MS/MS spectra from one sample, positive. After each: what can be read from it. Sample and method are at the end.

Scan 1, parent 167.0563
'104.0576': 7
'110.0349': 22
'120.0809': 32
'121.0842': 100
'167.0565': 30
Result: Ion formula C6H7N4O2+; adduct and structure open. A better scan would help confirm this. Much of the strong signal is not assigned to this ion. Observed at 1.4 min.

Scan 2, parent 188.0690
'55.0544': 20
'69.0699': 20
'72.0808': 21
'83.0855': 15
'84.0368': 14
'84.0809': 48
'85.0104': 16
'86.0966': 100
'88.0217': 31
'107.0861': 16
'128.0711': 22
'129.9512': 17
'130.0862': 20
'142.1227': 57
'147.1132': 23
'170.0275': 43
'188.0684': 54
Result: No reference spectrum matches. No formula scored well. Low-mass fragments fit 107.0861 C8H11+, 84.0809 C5H10N+, 69.0699 C5H9+, 55.0544 C4H7+. Often a marker: 84.0809 (lysine or pipecolate immonium); isomers are possible. Observed at 1.7 min.

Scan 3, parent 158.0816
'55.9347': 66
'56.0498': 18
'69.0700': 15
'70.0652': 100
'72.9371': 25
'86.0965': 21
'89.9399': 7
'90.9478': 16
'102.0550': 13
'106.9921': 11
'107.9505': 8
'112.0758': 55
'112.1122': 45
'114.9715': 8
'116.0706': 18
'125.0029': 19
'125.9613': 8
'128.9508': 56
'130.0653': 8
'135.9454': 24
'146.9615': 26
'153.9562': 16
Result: Ion C7H12NO3+, likely [M+H]+ of C7H11NO3; structure open. Much of the strong signal is not assigned to this ion. Observed at 2.6 min.

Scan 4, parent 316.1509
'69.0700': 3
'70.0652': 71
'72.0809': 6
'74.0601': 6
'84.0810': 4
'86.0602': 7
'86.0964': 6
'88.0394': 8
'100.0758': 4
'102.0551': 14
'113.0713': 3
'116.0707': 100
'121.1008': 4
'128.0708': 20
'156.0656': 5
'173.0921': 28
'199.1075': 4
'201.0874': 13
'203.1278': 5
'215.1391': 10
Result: Ion C13H22N3O6+, likely [M+H]+ of C13H21N3O6; structure open. Observed at 2.8 min.
Peaks:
- 215.1391 C10H19N2O3+ loss of C3H3NO3
- 203.1278 C10H19O4+ loss of C3H3N3O2
- 201.0874 C8H13N2O4+ loss of C5H9NO2
- 173.0921 C7H13N2O3+ loss of C6H9NO3
- 156.0656 C7H10NO3+ loss of C6H12N2O3
- 128.0708 C6H10NO2+ loss of C7H12N2O4
- 116.0707 C5H10NO2+
- 102.0551 C4H8NO2+
- 88.0394 C3H6NO2+
- 86.0964 C5H12N+
- 86.0602 C4H8NO+
- 74.0601 C3H8NO+
- 72.0809 C4H10N+
- 70.0652 C4H8N+

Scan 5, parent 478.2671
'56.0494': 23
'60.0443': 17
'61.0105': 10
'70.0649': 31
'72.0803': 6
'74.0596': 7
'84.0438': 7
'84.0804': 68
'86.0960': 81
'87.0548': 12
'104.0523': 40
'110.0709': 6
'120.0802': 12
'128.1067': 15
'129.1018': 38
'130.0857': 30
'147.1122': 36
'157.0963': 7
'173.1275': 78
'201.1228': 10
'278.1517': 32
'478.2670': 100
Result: Ion C20H40N5O6S+, likely [M+H]+ of C20H39N5O6S; structure open. Observed at 2.9 min.
Peaks:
- 478.2670 C20H40N5O6S+ (precursor)
- 201.1228 C9H17N2O3+
- 147.1122 C6H15N2O2+
- 130.0857 C6H12NO2+
- 129.1018 C6H13N2O+
- 128.1067 C7H14NO+
- 120.0802 C8H10N+
- 110.0709 C5H8N3+
- 104.0523 C4H10NS+
- 87.0548 C3H7N2O+
- 86.0960 C5H12N+
- 84.0804 C5H10N+
- 84.0438 C4H6NO+
- 74.0596 C3H8NO+
- 72.0803 C4H10N+
- 70.0649 C4H8N+
- 61.0105 C2H5S+
- 60.0443 C2H6NO+
- 56.0494 C3H6N+
Candidates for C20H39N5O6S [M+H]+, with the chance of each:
- CCC(C)C(NC(=O)C(N)CO)C(=O)NC(CCSC)C(=O)NC(CCCCN)C(=O)O (in silico) 0.06
- CSCCC(NC(=O)C(CC(C)C)NC(=O)C(N)CO)C(=O)NC(CCCCN)C(=O)O (in silico) 0.04
- not listed 0.90

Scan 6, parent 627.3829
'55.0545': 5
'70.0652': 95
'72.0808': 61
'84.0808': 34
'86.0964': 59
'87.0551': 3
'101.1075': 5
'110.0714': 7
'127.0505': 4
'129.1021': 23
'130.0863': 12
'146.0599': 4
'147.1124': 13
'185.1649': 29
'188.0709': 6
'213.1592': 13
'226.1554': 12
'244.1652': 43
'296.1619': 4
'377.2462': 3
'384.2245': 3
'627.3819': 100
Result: Ion C28H51N8O8+, likely [M+H]+ of C28H50N8O8; structure open. Observed at 3.1 min.
Peaks:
- 627.3819 C28H51N8O8+ (precursor)
- 244.1652 C11H22N3O3+
- 226.1554 C11H20N3O2+
- 213.1592 C11H21N2O2+
- 188.0709 C11H10NO2+
- 185.1649 C10H21N2O+
- 147.1124 C6H15N2O2+
- 146.0599 C9H8NO+
- 130.0863 C6H12NO2+
- 129.1021 C6H13N2O+
- 127.0505 C5H7N2O2+
- 110.0714 C5H8N3+
- 101.1075 C5H13N2+
- 86.0964 C5H12N+
- 84.0808 C5H10N+
- 72.0808 C4H10N+
- 70.0652 C4H8N+
- 55.0545 C4H7+

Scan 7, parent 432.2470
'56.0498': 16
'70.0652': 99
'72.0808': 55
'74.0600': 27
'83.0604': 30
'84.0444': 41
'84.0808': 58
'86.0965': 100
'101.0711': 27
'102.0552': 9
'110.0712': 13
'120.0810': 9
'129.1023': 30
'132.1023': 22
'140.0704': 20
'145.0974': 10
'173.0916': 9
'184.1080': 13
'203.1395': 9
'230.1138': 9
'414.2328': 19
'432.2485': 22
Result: Best ion formula, uncertain: C18H34N5O7+. Observed at 3.4 min.
Peaks:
- 432.2485 C18H34N5O7+ (precursor)
- 414.2328 C18H32N5O6+ loss of H2O
- 230.1138 C9H16N3O4+
- 203.1395 C9H19N2O3+
- 184.1080 C8H14N3O2+
- 173.0916 C7H13N2O3+
- 145.0974 C6H13N2O2+
- 140.0704 C7H10NO2+
- 132.1023 C6H14NO2+
- 129.1023 C6H13N2O+
- 120.0810 C8H10N+
- 110.0712 C5H8N3+
- 102.0552 C4H8NO2+
- 101.0711 C4H9N2O+
- 86.0965 C5H12N+
- 84.0808 C5H10N+
- 84.0444 C4H6NO+
- 83.0604 C4H7N2+
- 74.0600 C3H8NO+
- 72.0808 C4H10N+
- 70.0652 C4H8N+
- 56.0498 C3H6N+

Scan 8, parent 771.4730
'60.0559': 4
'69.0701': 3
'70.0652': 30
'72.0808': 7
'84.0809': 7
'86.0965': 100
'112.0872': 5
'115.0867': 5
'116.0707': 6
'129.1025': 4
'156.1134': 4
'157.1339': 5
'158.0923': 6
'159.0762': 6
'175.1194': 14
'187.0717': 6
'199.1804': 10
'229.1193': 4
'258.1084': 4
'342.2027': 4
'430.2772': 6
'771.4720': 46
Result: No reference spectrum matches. No formula scored well. Low-mass fragments fit 159.0762 C6H11N2O3+, 158.0923 C6H12N3O2+, 116.0707 C5H10NO2+, 86.0965 C5H12N+, 84.0809 C5H10N+, 72.0808 C4H10N+, 70.0652 C4H8N+. Often a marker: 86.0965 (leucine or isoleucine immonium), 70.0652 (proline immonium); isomers are possible. Observed at 3.8 min.

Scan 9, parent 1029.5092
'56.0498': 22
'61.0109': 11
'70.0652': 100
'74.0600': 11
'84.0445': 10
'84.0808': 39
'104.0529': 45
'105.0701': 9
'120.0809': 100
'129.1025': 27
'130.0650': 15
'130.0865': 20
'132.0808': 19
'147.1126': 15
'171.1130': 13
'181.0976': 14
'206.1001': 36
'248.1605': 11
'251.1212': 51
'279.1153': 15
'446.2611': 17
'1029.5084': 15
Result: Best ion formula, uncertain: C48H73N10O13S+. Observed at 4.1 min.
Peaks:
- 1029.5084 C48H73N10O13S+ (precursor)
- 248.1605 C10H22N3O4+
- 171.1130 C8H15N2O2+
- 147.1126 C6H15N2O2+
- 132.0808 C9H10N+
- 130.0865 C6H12NO2+
- 130.0650 C9H8N+
- 129.1025 C6H13N2O+
- 120.0809 C8H10N+
- 105.0701 C8H9+
- 104.0529 C4H10NS+
- 84.0808 C5H10N+
- 84.0445 C4H6NO+
- 74.0600 C3H8NO+
- 70.0652 C4H8N+
- 61.0109 C2H5S+
- 56.0498 C3H6N+
Candidates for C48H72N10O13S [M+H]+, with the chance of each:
- CSCCC(N)C(=O)NC(Cc1ccccc1)C(=O)NC(C)C(=O)NC(CO)C(=O)NC(Cc1ccccc1)C(=O)N1CCCC1C(=O)NC(C(=O)NC(C(=O)NC(CCCCN)C(=O)O)C(C)O)C(C)O (in silico) 0.12
- not listed 0.88

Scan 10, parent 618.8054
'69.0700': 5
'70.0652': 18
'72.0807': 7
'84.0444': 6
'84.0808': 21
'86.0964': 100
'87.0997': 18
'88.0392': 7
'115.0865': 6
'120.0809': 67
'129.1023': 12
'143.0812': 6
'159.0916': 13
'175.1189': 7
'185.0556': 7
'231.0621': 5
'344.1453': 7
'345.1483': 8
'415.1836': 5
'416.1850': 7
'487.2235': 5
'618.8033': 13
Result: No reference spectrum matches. No formula scored well. Low-mass fragments fit 159.0916 C10H11N2+, 143.0812 C6H11N2O2+, 129.1023 C6H13N2O+, 120.0809 C8H10N+, 115.0865 C5H11N2O+, 88.0392 C3H6NO2+, 86.0964 C5H12N+, 84.0808 C5H10N+, 84.0444 C4H6NO+, 72.0807 C4H10N+, 70.0652 C4H8N+, 69.0700 C5H9+. Often a marker: 120.0809 (phenylalanine immonium), 86.0964 (leucine or isoleucine immonium), 84.0808 (lysine or pipecolate immonium); isomers are possible. Observed at 4.2 min.

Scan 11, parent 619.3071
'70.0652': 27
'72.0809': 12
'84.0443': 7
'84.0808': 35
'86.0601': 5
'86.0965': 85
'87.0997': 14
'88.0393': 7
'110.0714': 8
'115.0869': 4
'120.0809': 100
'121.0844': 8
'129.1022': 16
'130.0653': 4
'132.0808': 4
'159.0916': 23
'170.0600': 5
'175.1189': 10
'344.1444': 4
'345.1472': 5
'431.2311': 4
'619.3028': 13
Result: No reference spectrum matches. No formula scored well. Low-mass fragments fit 159.0916 C10H11N2+, 120.0809 C8H10N+, 110.0714 C5H8N3+, 88.0393 C3H6NO2+, 86.0965 C5H12N+, 84.0808 C5H10N+, 84.0443 C4H6NO+, 72.0809 C4H10N+, 70.0652 C4H8N+. Often a marker: 159.0916 (tryptophan immonium), 120.0809 (phenylalanine immonium), 86.0965 (leucine or isoleucine immonium); isomers are possible. Observed at 4.2 min.

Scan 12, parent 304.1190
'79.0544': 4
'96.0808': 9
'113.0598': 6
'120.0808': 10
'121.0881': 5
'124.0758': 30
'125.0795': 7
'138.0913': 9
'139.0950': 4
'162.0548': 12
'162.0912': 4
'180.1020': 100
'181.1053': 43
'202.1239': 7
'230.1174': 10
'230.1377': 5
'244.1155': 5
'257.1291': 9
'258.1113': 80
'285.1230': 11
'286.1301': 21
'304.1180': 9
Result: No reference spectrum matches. No formula scored well. Mass differences fit C2H2O3 to 230.1174. Low-mass fragments fit 124.0758 C7H10NO+, 120.0808 C8H10N+, 113.0598 C6H9O2+, 96.0808 C6H10N+. Observed at 4.5 min.

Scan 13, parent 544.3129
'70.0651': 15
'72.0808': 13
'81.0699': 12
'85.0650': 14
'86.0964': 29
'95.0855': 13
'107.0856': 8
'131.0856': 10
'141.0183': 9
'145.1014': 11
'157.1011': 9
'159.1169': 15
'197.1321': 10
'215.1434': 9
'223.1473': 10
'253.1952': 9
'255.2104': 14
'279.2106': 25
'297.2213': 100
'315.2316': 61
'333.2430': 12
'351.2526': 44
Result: Best ion formula, uncertain: C28H42N5O6+. This ion alone may not settle the call. Observed at 4.5 min.
Peaks:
- 351.2526 C21H35O4+ loss of C7H7N5O2
- 333.2430 C21H33O3+
- 315.2316 C21H31O2+
- 297.2213 C21H29O+
- 279.2106 C21H27+
- 255.2104 C19H27+
- 253.1952 C19H25+
- 223.1473 C17H19+
- 215.1434 C15H19O+
- 197.1321 C15H17+
- 159.1169 C12H15+
- 157.1011 C12H13+
- 145.1014 C11H13+
- 141.0183 C6H5O4+
- 131.0856 C10H11+
- 107.0856 C8H11+
- 95.0855 C7H11+
- 86.0964 C5H12N+
- 85.0650 C5H9O+
- 81.0699 C6H9+
- 72.0808 C4H10N+
- 70.0651 C4H8N+

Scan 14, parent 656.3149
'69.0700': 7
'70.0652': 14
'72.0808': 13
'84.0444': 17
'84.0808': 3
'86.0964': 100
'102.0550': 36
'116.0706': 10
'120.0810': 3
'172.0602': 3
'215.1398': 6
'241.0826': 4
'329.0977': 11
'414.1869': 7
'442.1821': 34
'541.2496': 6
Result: Ion C29H46N5O12+, likely [M+H]+ of C29H45N5O12; structure open. Observed at 4.6 min.
Peaks:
- 541.2496 C24H37N4O10+ loss of C5H9NO2
- 442.1821 C19H28N3O9+
- 414.1869 C18H28N3O8+
- 215.1398 C10H19N2O3+
- 116.0706 C5H10NO2+
- 102.0550 C4H8NO2+
- 86.0964 C5H12N+
- 84.0444 C4H6NO+
- 72.0808 C4H10N+
- 70.0652 C4H8N+
- 69.0700 C5H9+

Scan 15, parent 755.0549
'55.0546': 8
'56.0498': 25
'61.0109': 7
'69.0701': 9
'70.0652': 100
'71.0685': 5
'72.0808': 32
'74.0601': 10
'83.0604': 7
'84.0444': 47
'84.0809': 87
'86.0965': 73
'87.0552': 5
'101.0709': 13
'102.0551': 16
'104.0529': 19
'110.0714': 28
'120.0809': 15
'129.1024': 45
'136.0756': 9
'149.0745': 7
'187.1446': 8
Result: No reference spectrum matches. No formula scored well. Low-mass fragments fit 129.1024 C6H13N2O+, 120.0809 C8H10N+, 110.0714 C5H8N3+, 102.0551 C4H8NO2+, 101.0709 C4H9N2O+, 87.0552 C3H7N2O+, 86.0965 C5H12N+, 84.0809 C5H10N+, 84.0444 C4H6NO+, 83.0604 C4H7N2+, 74.0601 C3H8NO+, 72.0808 C4H10N+, 70.0652 C4H8N+, 69.0701 C5H9+, 56.0498 C3H6N+, 55.0546 C4H7+. Often a marker: 110.0714 (histidine immonium), 86.0965 (leucine or isoleucine immonium), 84.0809 (lysine or pipecolate immonium); isomers are possible. Observed at 4.8 min.

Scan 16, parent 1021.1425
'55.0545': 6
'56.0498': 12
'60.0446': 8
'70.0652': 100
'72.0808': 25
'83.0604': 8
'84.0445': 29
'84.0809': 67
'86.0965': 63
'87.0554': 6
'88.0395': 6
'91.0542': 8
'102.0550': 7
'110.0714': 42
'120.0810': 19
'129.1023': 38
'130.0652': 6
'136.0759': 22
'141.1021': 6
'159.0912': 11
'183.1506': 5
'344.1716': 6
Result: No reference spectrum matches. No formula scored well. Low-mass fragments fit 159.0912 C10H11N2+, 136.0759 C8H10NO+, 130.0652 C9H8N+, 129.1023 C6H13N2O+, 120.0810 C8H10N+, 110.0714 C5H8N3+, 102.0550 C4H8NO2+, 91.0542 C7H7+, 88.0395 C3H6NO2+, 87.0554 C3H7N2O+, 86.0965 C5H12N+, 84.0809 C5H10N+, 84.0445 C4H6NO+, 83.0604 C4H7N2+, 72.0808 C4H10N+, 70.0652 C4H8N+, 60.0446 C2H6NO+, 56.0498 C3H6N+, 55.0545 C4H7+. Often a marker: 136.0759 (tyrosine immonium), 120.0810 (phenylalanine immonium), 110.0714 (histidine immonium); isomers are possible. Observed at 4.9 min.

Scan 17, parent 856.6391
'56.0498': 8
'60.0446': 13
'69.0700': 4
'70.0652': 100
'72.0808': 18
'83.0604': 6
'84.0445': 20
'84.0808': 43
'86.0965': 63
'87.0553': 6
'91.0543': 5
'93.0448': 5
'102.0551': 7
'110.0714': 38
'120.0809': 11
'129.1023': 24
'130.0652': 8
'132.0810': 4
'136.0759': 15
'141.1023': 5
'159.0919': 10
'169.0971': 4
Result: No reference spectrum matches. No formula scored well. Low-mass fragments fit 159.0919 C10H11N2+, 141.1023 C7H13N2O+, 136.0759 C8H10NO+, 130.0652 C9H8N+, 129.1023 C6H13N2O+, 120.0809 C8H10N+, 110.0714 C5H8N3+, 102.0551 C4H8NO2+, 91.0543 C7H7+, 87.0553 C3H7N2O+, 86.0965 C5H12N+, 84.0808 C5H10N+, 84.0445 C4H6NO+, 83.0604 C4H7N2+, 72.0808 C4H10N+, 70.0652 C4H8N+, 60.0446 C2H6NO+, 56.0498 C3H6N+. Often a marker: 136.0759 (tyrosine immonium), 110.0714 (histidine immonium), 86.0965 (leucine or isoleucine immonium); isomers are possible. Observed at 4.9 min.

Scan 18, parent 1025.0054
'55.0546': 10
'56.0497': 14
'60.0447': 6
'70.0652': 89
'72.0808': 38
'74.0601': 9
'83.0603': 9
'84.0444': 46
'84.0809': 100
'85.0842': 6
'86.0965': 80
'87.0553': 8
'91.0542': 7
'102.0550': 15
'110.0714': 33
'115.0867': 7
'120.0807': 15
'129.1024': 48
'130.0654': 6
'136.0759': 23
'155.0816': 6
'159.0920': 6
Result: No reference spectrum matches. No formula scored well. Low-mass fragments fit 159.0920 C10H11N2+, 155.0816 C7H11N2O2+, 136.0759 C8H10NO+, 130.0654 C9H8N+, 129.1024 C6H13N2O+, 120.0807 C8H10N+, 115.0867 C5H11N2O+, 102.0550 C4H8NO2+, 91.0542 C7H7+, 87.0553 C3H7N2O+, 86.0965 C5H12N+, 84.0809 C5H10N+, 84.0444 C4H6NO+, 83.0603 C4H7N2+, 74.0601 C3H8NO+, 72.0808 C4H10N+, 70.0652 C4H8N+, 60.0447 C2H6NO+, 56.0497 C3H6N+, 55.0546 C4H7+. Often a marker: 136.0759 (tyrosine immonium), 120.0807 (phenylalanine immonium), 86.0965 (leucine or isoleucine immonium); isomers are possible. Observed at 4.9 min.

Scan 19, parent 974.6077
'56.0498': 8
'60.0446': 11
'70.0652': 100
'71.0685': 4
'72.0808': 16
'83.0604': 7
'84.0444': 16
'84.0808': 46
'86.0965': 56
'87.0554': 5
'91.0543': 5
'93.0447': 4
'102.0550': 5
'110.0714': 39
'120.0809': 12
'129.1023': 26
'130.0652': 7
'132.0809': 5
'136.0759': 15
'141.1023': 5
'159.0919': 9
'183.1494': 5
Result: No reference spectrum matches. No formula scored well. Low-mass fragments fit 159.0919 C10H11N2+, 136.0759 C8H10NO+, 130.0652 C9H8N+, 129.1023 C6H13N2O+, 120.0809 C8H10N+, 110.0714 C5H8N3+, 102.0550 C4H8NO2+, 91.0543 C7H7+, 87.0554 C3H7N2O+, 86.0965 C5H12N+, 84.0808 C5H10N+, 84.0444 C4H6NO+, 83.0604 C4H7N2+, 72.0808 C4H10N+, 70.0652 C4H8N+, 60.0446 C2H6NO+, 56.0498 C3H6N+. Often a marker: 136.0759 (tyrosine immonium), 110.0714 (histidine immonium), 86.0965 (leucine or isoleucine immonium); isomers are possible. Observed at 4.9 min.

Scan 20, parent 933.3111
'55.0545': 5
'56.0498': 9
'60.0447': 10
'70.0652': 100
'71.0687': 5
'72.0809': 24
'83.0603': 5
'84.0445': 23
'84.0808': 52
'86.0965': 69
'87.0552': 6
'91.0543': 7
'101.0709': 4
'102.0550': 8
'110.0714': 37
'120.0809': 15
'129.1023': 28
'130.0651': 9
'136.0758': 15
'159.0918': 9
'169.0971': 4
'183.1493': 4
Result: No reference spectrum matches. No formula scored well. Low-mass fragments fit 159.0918 C10H11N2+, 136.0758 C8H10NO+, 130.0651 C9H8N+, 129.1023 C6H13N2O+, 120.0809 C8H10N+, 102.0550 C4H8NO2+, 91.0543 C7H7+, 87.0552 C3H7N2O+, 86.0965 C5H12N+, 84.0808 C5H10N+, 84.0445 C4H6NO+, 72.0809 C4H10N+, 70.0652 C4H8N+, 60.0447 C2H6NO+, 56.0498 C3H6N+, 55.0545 C4H7+. Often a marker: 136.0758 (tyrosine immonium), 120.0809 (phenylalanine immonium), 86.0965 (leucine or isoleucine immonium); isomers are possible. Observed at 4.9 min.

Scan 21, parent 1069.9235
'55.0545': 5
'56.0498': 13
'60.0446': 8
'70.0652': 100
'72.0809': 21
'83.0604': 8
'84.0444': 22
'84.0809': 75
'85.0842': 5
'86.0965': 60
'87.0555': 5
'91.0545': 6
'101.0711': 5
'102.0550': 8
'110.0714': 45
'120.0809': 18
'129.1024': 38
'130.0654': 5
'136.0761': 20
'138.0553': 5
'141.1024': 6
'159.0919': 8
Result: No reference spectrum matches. No formula scored well. Low-mass fragments fit 159.0919 C10H11N2+, 141.1024 C7H13N2O+, 136.0761 C8H10NO+, 130.0654 C9H8N+, 129.1024 C6H13N2O+, 120.0809 C8H10N+, 102.0550 C4H8NO2+, 101.0711 C4H9N2O+, 91.0545 C7H7+, 87.0555 C3H7N2O+, 86.0965 C5H12N+, 84.0809 C5H10N+, 84.0444 C4H6NO+, 83.0604 C4H7N2+, 72.0809 C4H10N+, 70.0652 C4H8N+, 60.0446 C2H6NO+, 56.0498 C3H6N+, 55.0545 C4H7+. Often a marker: 136.0761 (tyrosine immonium), 120.0809 (phenylalanine immonium), 86.0965 (leucine or isoleucine immonium); isomers are possible. Observed at 4.9 min.

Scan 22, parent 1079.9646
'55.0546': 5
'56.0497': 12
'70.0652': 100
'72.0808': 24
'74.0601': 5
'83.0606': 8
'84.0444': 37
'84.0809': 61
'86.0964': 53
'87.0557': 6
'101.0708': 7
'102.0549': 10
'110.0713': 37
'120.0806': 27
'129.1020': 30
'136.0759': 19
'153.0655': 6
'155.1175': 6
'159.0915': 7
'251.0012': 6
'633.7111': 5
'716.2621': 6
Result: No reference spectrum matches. No formula scored well. Low-mass fragments fit 159.0915 C10H11N2+, 136.0759 C8H10NO+, 120.0806 C8H10N+, 110.0713 C5H8N3+, 102.0549 C4H8NO2+, 101.0708 C4H9N2O+, 87.0557 C3H7N2O+, 86.0964 C5H12N+, 84.0809 C5H10N+, 84.0444 C4H6NO+, 83.0606 C4H7N2+, 74.0601 C3H8NO+, 72.0808 C4H10N+, 70.0652 C4H8N+, 56.0497 C3H6N+, 55.0546 C4H7+. Often a marker: 136.0759 (tyrosine immonium), 120.0806 (phenylalanine immonium), 110.0713 (histidine immonium); isomers are possible. Observed at 4.9 min.

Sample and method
Source: Mus musculus
Acquired on: Q Exactive
Dataset: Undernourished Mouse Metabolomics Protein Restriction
